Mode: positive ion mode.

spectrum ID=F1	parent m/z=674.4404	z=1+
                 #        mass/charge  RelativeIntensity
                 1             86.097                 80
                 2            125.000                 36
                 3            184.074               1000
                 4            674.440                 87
Tentative composition C35H65NO9P+. RT 75 s. Collision energy 30.
Annotated peaks: 674.440 = precursor; 184.074 = C5H15NO4P+; 86.097 = C5H12N+

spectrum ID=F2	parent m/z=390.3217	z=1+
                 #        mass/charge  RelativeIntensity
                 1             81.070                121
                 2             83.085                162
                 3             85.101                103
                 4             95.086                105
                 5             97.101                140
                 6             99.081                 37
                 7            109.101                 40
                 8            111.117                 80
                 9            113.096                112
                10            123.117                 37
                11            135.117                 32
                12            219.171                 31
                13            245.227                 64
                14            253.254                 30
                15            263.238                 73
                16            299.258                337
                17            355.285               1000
Likely the lipid MG 18:1;O (C21H40O5, [M+NH4]+). RT 75 s. Collision energy 30.
Annotated peaks: 355.285 = C21H39O4+; 299.258 = C18H35O3+; 263.238 = C18H31O+; 245.227 = C18H29+; 113.096 = C7H13O+; 111.117 = C8H15+; 97.101 = C7H13+; 95.086 = C7H11+; 85.101 = C6H13+; 83.085 = C6H11+; 81.070 = C6H9+

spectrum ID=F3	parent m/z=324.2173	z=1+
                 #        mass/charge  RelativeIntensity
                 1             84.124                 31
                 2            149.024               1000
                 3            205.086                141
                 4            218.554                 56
Tentative composition C18H30NO4+. RT 75 s. Collision energy 30.
Annotated peaks: 149.024 = C8H5O3+

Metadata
Organism: Arabidopsis thaliana
Mass spectrometer: Thermo Q Exactive HF hybrid Orbitrap
Material: plant tissue
Method: lipidomics, CSH C18, positive mode
Study: Arabidopsis Nit1 knockout metabolomics
